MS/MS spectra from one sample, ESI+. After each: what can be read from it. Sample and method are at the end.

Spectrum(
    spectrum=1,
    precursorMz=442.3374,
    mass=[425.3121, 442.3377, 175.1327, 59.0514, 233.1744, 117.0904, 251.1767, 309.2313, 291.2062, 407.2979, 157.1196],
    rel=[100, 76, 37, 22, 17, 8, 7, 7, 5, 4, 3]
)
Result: Likely PPG (7), CC(O)COC(C)COC(C)COC(C)COC(C)COC(C)COC(C)CO or a close isomer (C21H44O8, [M+NH4]+). Likely class: Organooxygen compounds. RT 935 s.
Annotated peaks: 442.3377 C21H48NO8+ precursor; 425.3121 C21H45O8+; 233.1744 C12H25O4+; 175.1327 C9H19O3+; 117.0904 C6H13O2+
Possible structures for C21H44O8 [M+NH4]+ (probability): PPG (7), CC(O)COC(C)COC(C)COC(C)COC(C)COC(C)COC(C)CO (0.20); CC(O)COCC(C)OCC(C)OCC(C)OCC(C)OCC(C)OCC(C)O (0.07); OCCCOCCCOCCCOCCCOCCCOCCCOCCCO (0.06); not listed (0.67)

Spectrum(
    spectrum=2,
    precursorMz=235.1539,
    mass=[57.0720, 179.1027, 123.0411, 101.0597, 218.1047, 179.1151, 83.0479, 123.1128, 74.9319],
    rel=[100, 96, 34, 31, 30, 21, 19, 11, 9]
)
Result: Ion formula probably C11H23O5+. The call may need more than this one scan. RT 594 s.

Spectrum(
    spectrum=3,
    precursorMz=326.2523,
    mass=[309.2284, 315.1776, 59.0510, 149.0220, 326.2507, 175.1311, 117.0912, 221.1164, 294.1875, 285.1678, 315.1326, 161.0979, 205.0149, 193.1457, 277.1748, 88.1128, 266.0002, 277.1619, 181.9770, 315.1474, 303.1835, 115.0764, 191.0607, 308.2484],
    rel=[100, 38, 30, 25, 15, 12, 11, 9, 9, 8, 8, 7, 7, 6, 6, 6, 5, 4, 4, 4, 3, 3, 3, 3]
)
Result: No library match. No confident formula. Small ions: 117.0912 C6H13O2+, 88.1128 C5H14N+. RT 600 s.

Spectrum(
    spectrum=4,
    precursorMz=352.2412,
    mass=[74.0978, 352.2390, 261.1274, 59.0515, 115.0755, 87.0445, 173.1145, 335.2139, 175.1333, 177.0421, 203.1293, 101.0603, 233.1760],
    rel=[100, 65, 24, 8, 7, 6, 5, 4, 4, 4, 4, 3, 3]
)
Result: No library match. No confident formula. Small ions: 115.0755 C6H11O2+, 87.0445 C4H7O2+. RT 598 s.

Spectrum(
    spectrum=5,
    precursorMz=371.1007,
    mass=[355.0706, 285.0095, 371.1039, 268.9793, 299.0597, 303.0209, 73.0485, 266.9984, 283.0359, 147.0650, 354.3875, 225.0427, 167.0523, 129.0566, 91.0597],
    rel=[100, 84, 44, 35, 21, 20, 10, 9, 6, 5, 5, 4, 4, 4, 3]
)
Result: Reads as siloxane background ion. RT 768 s.

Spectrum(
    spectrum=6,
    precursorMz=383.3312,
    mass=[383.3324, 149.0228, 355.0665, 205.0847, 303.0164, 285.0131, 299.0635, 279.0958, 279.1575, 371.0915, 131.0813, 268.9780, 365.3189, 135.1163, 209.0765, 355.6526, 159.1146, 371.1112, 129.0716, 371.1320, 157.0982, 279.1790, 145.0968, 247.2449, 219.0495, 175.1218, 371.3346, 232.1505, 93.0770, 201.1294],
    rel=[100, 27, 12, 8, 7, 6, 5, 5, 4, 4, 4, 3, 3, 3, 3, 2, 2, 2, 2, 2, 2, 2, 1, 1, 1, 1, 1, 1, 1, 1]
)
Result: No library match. No confident formula. Precursor loses H2O to 365.3189. Small ions: 145.0968 C6H13N2O2+, 135.1163 C10H15+. RT 1085 s.

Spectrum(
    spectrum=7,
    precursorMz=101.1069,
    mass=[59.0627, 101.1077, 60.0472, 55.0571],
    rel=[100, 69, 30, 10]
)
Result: Ion formula probably C5H13N2+. Possibly formed in the source. Some main peaks are unassigned, so the spectrum may be mixed. RT 564 s.

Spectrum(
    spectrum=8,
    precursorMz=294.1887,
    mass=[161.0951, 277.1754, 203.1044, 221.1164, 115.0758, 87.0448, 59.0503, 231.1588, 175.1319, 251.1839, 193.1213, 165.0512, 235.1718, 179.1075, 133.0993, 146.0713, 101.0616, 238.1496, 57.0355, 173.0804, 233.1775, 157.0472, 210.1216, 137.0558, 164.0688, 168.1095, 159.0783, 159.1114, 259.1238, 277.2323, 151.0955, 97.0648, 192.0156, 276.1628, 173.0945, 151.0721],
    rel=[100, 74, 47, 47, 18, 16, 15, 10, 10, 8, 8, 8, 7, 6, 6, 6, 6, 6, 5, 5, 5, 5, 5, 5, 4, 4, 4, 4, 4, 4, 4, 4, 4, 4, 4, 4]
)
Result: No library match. No confident formula. Small ions: 87.0448 C4H7O2+. RT 659 s.

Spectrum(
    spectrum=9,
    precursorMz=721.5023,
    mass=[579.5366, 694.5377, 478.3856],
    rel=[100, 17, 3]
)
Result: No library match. Candidate ion formulas, none certain: C38H74O10P+ (score 0.17, explains 71%). RT 575 s.

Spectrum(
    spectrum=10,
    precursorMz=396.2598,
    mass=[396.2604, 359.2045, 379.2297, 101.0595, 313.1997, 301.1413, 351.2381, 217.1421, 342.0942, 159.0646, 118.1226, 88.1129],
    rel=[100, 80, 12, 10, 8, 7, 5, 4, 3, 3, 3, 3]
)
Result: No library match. Candidate ion formulas, none certain: C18H38NO8+ (score 0.54, explains 54%). If right, neutral C18H34O8, [M+NH4]+. If C18H38NO8+: assigned ions: 379.2297 C18H35O8+, 351.2381 C17H35O7+, 313.1997 C17H29O5+, 217.1421 C11H21O4+, 101.0595 C5H9O2+. RT 680 s.

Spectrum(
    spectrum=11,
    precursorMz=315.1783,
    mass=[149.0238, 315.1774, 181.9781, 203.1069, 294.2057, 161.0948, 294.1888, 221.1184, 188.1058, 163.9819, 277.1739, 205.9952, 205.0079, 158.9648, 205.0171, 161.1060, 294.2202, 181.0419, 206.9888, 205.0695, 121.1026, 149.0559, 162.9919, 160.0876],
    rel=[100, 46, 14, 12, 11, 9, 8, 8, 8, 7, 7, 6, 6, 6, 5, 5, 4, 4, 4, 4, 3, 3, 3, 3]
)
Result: Ion formula probably C14H28NaO6+. RT 600 s.

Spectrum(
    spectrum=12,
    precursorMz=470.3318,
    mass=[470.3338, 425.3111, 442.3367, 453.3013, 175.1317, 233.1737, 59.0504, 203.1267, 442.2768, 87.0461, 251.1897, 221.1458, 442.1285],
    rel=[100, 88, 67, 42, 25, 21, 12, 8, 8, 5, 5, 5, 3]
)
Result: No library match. No confident formula. Precursor loses CO to 442.3367, CH3NO to 425.3111. RT 1037 s.

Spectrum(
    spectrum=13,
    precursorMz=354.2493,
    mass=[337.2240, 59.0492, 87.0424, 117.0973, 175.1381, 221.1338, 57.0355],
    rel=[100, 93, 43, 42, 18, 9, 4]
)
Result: Ion formula probably C16H36NO7+. The call may need more than this one scan. RT 983 s.

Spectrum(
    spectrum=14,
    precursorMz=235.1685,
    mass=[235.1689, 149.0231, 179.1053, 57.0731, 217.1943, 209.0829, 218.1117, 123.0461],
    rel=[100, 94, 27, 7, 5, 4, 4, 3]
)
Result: Likely formula C15H22O2 ([M+H]+, ion C15H23O2+). RT 761 s.

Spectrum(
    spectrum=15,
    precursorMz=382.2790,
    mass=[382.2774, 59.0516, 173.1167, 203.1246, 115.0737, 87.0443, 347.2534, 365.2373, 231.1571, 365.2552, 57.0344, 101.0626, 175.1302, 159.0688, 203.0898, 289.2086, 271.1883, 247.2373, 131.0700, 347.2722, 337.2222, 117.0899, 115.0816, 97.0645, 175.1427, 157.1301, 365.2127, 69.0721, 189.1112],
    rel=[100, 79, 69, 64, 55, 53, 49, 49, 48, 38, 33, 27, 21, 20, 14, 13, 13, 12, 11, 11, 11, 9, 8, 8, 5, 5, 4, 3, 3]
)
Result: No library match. No confident formula. Small ions: 87.0443 C4H7O2+, 57.0344 C3H5O+. RT 773 s.

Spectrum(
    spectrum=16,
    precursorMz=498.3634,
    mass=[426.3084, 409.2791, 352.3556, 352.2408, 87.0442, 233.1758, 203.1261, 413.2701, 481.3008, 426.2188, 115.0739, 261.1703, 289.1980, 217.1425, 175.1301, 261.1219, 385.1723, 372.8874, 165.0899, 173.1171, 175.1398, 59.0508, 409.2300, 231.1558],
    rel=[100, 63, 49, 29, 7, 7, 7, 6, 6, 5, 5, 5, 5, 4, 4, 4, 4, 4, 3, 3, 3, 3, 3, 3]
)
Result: Ion formula probably C24H52NO9+. The call may need more than this one scan. RT 598 s.

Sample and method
Organism or sample type: Mus musculus
Method: QTOF positive mode
Material: lipid standards
Run type: standard
Dataset: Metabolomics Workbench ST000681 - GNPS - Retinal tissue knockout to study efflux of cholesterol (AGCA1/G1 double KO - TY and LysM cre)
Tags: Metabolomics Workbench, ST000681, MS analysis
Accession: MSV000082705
